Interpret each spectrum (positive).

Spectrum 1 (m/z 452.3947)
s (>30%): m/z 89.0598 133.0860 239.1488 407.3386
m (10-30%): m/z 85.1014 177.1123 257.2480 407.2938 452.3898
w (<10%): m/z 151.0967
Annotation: [M+NH4]+ of C24H50O6; a weak lead is CCCCCCCCCCCCCCOCCOCCOCCOCCOCCO or something close to it. Likely class: Organooxygen compounds. (p = 0.70). Elutes at 659 s.
Ranked candidates for C24H50O6 [M+NH4]+: CCCCCCCCCCCCCCOCCOCCOCCOCCOCCO, p=0.70; something else, p=0.30
Peaks: 452.3898 C24H54NO6+ precursor; 239.1488 C10H23O6+; 151.0967 C6H15O4+; 85.1014 C6H13+

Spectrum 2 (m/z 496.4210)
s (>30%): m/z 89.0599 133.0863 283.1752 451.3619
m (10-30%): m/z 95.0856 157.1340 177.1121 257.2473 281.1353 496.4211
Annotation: [M+NH4]+ of C26H54O7; a weak lead is 3,6,9,12,15,18-Hexaoxadotriacontan-1-ol, CCCCCCCCCCCCCCOCCOCCOCCOCCOCCOCCO or something close to it. Likely class: Organooxygen compounds. (p = 0.51). Elutes at 660 s.
Ranked candidates for C26H54O7 [M+NH4]+: 3,6,9,12,15,18-Hexaoxadotriacontan-1-ol, CCCCCCCCCCCCCCOCCOCCOCCOCCOCCOCCO, p=0.27; something else, p=0.73
Peaks: 496.4211 C26H58NO7+ precursor; 451.3619 C24H51O7+ (loss of C2H7N); 283.1752 C12H27O7+; 257.2473 C16H33O2+; 95.0856 C7H11+

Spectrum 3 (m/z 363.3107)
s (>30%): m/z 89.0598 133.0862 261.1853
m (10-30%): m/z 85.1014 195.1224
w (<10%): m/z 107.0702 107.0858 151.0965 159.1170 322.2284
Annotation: [M+H]+ of C20H42O5; a weak lead is 3,6,9,12-Tetraoxatetracosan-1-ol, CCCCCCCCCCCCOCCOCCOCCOCCO or something close to it. Likely class: Organooxygen compounds. (p = 0.69). Elutes at 661 s.
Ranked candidates for C20H42O5 [M+H]+: 3,6,9,12-Tetraoxatetracosan-1-ol, CCCCCCCCCCCCOCCOCCOCCOCCO, p=0.27; something else, p=0.73
Peaks: 195.1224 C8H19O5+; 159.1170 C12H15+; 151.0965 C6H15O4+; 107.0858 C8H11+; 107.0702 C4H11O3+; 85.1014 C6H13+

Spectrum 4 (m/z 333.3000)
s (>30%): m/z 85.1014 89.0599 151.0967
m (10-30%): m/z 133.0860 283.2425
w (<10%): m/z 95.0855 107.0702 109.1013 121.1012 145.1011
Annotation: [M+H]+ of C19H40O4; a weak lead is 2-[2-(2-tridecoxyethoxy)ethoxy]ethanol, CCCCCCCCCCCCCOCCOCCOCCO or something close to it. Likely class: Organooxygen compounds. (p = 0.51). Elutes at 660 s.
Ranked candidates for C19H40O4 [M+H]+: 2-[2-(2-tridecoxyethoxy)ethoxy]ethanol, CCCCCCCCCCCCCOCCOCCOCCO, p=0.18; something else, p=0.82
Peaks: 151.0967 C6H15O4+; 121.1012 C9H13+; 109.1013 C8H13+; 107.0702 C4H11O3+; 95.0855 C7H11+; 85.1014 C6H13+

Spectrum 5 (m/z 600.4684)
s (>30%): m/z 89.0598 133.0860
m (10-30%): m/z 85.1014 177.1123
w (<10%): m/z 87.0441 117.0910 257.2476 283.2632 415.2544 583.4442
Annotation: Likely Polidocanol, CCCCCCCCCCCCOCCOCCOCCOCCOCCOCCOCCOCCOCCO or a close isomer (C30H62O10, [M+NH4]+). Likely class: Organooxygen compounds. (p = 0.84). Elutes at 657 s.
Ranked candidates for C30H62O10 [M+NH4]+: Polidocanol, CCCCCCCCCCCCOCCOCCOCCOCCOCCOCCOCCOCCOCCO, p=0.84; something else, p=0.16
Peaks: 415.2544 C18H39O10+; 283.2632 C18H35O2+; 177.1123 C8H17O4+; 133.0860 C6H13O3+; 117.0910 C6H13O2+; 89.0598 C4H9O2+; 87.0441 C4H7O2+; 85.1014 C6H13+

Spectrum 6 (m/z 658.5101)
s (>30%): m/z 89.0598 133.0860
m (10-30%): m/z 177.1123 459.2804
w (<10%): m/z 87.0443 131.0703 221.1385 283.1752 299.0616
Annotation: C33H72NO11+; most likely C33H68O11 as [M+NH4]+. No structure assigned. Likely class: Organooxygen compounds. (p = 0.78). Elutes at 664 s.
Ranked candidates for C33H68O11 [M+NH4]+: C13-Alcohol-10-ethoxylate, CCCCCCCCCCCCCOCCOCCOCCOCCOCCOCCOCCOCCOCCOCCO, p=0.23; CCCCCCCCCCCC(C)OCCOCCOCCOCCOCCOCCOCCOCCOCCOCCO, p=0.20; CC(C)CCCCCCCCCCOCCOCCOCCOCCOCCOCCOCCOCCOCCOCCO, p=0.05; something else, p=0.52
Peaks: 459.2804 C20H43O11+; 177.1123 C8H17O4+; 133.0860 C6H13O3+; 89.0598 C4H9O2+; 87.0443 C4H7O2+

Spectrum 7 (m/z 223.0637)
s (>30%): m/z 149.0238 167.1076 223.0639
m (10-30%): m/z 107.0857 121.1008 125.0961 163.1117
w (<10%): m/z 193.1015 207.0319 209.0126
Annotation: Low-mass fragments fit 125.0961 C8H13O+, 107.0857 C8H11+. Formula: undetermined. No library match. Elutes at 659 s.

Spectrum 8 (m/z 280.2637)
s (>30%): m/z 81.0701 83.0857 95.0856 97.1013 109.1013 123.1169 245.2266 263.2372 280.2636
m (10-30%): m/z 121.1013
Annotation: Tentatively the lipid FA 18:2 amide (C18H33NO, [M+H]+). (p = 0.65). Elutes at 658 s.
Peaks: 280.2636 C18H34NO+ precursor; 263.2372 C18H31O+ (loss of NH3); 245.2266 C18H29+ (loss of H2O + NH3); 123.1169 C9H15+; 121.1013 C9H13+; 109.1013 C8H13+; 97.1013 C7H13+; 95.0856 C7H11+; 83.0857 C6H11+; 81.0701 C6H9+

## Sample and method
Source given for the study: environmental samples
Mass spectrometer: Q Exactive
Preparation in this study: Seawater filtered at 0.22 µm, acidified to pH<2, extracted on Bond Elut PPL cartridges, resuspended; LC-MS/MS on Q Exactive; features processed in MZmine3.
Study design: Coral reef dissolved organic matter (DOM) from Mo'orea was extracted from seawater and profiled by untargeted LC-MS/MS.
Setting: coral reef, Mo'orea
Material: seawater DOM (PPL extract)
Method: Q Exactive LC-MS/MS, PPL extract
Project: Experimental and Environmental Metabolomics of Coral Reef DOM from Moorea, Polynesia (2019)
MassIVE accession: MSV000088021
